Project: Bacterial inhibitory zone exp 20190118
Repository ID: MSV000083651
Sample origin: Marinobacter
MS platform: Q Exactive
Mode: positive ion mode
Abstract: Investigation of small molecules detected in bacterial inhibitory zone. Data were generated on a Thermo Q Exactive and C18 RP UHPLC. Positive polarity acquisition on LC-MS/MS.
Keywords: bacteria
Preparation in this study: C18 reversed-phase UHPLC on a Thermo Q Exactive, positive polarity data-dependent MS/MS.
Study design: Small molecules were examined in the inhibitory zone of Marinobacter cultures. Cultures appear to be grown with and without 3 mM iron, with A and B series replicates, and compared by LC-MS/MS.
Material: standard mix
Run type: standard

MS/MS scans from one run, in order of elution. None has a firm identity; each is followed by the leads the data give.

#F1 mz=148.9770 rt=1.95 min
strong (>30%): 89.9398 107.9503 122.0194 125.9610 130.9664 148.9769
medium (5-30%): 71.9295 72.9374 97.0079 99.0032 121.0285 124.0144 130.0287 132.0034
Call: Likely inorganic or metal-containing ion.

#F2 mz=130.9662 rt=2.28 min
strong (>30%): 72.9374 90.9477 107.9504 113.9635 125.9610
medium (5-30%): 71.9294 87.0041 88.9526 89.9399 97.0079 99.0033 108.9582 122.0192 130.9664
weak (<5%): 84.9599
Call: Likely inorganic or metal-containing ion.

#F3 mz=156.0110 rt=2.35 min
strong (>30%): 72.9374 92.0494 [C6H6N+ (O2S lost)] 108.0443 [C6H6NO+ (OS lost)] 110.0599 113.9637 [C3NO2S+ (C3H6 lost)] 131.9740
medium (5-30%): 65.0390 [C5H5+ (CHNO2S lost)] 68.0498 [C4H6N+ (C2O2S lost)] 73.9378 74.0966 74.9378 80.0492 [C5H6N+ (CO2S lost)] 90.9478 114.9653 115.9635 132.9752 156.0122 [precursor]
weak (<5%): 80.9717 108.9577 144.9676
Call: Ion C6H6NO2S+, likely [M+H]+ of C6H5NO2S; structure open.

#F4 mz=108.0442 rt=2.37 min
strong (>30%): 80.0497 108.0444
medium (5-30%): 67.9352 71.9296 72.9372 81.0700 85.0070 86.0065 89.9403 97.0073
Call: Ion C6H6NO+, likely [M+H]+ of C6H5NO; structure open.

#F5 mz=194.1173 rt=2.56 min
strong (>30%): 135.0439 [C8H7O2+ (C3H9N lost)] 194.1174 [precursor]
medium (5-30%): 58.0656 [C3H8N+ (C8H8O2 lost)] 84.9598
weak (<5%): 51.0481 107.0489 [C7H7O+ (C4H9NO lost)] 135.0723 136.0474
Call: Tentatively (4-carboxyphenyl)methyl-trimethylazanium, C[N+](C)(C)Cc1ccc(C(=O)O)cc1 (C11H16NO2, [M]+).
Ranked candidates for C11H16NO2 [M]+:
- (4-carboxyphenyl)methyl-trimethylazanium, C[N+](C)(C)Cc1ccc(C(=O)O)cc1, p=0.57
- (3-carboxyphenyl)methyl-trimethylazanium, C[N+](C)(C)Cc1cccc(C(=O)O)c1, p=0.06
- none of these, p=0.37

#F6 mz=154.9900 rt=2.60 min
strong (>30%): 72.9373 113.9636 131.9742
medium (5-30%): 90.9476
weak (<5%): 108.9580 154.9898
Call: Likely inorganic or metal-containing ion.

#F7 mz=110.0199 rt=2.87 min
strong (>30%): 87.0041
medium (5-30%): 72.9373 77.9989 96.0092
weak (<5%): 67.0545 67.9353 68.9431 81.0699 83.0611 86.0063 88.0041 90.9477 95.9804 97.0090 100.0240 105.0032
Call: Likely magnesium adduct ion: MgC2H4N3O+. A better scan would help confirm this.

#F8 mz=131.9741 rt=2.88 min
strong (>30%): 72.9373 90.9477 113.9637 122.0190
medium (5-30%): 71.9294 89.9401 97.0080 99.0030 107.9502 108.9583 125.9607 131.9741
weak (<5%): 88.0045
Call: Likely inorganic or metal-containing ion.

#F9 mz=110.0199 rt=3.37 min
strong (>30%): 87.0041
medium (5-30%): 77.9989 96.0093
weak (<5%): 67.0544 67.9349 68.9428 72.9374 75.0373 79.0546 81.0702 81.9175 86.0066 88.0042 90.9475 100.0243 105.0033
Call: Likely magnesium adduct ion: MgC2H4N3O+.

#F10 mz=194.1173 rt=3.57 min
strong (>30%): 135.0439 [C8H7O2+ (C3H9N lost)] 194.1175 [precursor]
medium (5-30%): 58.0656 [C3H8N+ (C8H8O2 lost)] 84.9596
weak (<5%): 102.9697 107.0491 [C7H7O+ (C4H9NO lost)] 111.9685 136.0469
Call: Tentatively (4-carboxyphenyl)methyl-trimethylazanium, C[N+](C)(C)Cc1ccc(C(=O)O)cc1 (C11H16NO2, [M]+).
Ranked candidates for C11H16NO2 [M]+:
- (4-carboxyphenyl)methyl-trimethylazanium, C[N+](C)(C)Cc1ccc(C(=O)O)cc1, p=0.58
- (3-carboxyphenyl)methyl-trimethylazanium, C[N+](C)(C)Cc1cccc(C(=O)O)c1, p=0.06
- none of these, p=0.36

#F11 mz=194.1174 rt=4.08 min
strong (>30%): 135.0439 [C8H7O2+ (C3H9N lost)] 194.1174 [precursor]
medium (5-30%): 58.0656 [C3H8N+ (C8H8O2 lost)] 84.9598
weak (<5%): 53.9600 59.0733 64.9776 107.0491 [C7H7O+ (C4H9NO lost)] 111.0842 136.0474
Call: Tentatively (4-carboxyphenyl)methyl-trimethylazanium, C[N+](C)(C)Cc1ccc(C(=O)O)cc1 (C11H16NO2, [M]+).
Ranked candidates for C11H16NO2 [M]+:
- (4-carboxyphenyl)methyl-trimethylazanium, C[N+](C)(C)Cc1ccc(C(=O)O)cc1, p=0.57
- (3-carboxyphenyl)methyl-trimethylazanium, C[N+](C)(C)Cc1cccc(C(=O)O)c1, p=0.06
- none of these, p=0.37

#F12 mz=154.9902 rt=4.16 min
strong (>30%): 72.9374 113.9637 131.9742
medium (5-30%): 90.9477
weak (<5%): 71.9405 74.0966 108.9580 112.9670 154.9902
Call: Likely inorganic or metal-containing ion.

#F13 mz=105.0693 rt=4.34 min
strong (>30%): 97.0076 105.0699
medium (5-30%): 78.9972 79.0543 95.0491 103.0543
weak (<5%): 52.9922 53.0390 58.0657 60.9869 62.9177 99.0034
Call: Composition C8H9+; not identified further.

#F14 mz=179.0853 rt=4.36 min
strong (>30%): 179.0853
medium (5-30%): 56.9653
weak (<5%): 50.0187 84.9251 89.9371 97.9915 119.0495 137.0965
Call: Ion formula probably C14H11+. This ion alone may not settle the call.

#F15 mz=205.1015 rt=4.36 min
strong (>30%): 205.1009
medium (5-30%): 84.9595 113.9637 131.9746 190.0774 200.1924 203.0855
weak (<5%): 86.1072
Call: Ion formula probably C16H13+. May be an in-source fragment.

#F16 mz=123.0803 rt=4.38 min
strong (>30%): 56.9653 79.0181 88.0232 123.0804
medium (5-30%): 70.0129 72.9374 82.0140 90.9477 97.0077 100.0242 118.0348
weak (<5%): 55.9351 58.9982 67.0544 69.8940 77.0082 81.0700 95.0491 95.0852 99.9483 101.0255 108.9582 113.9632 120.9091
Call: Ion C8H11O+, likely [M+H]+ of C8H10O; structure open.
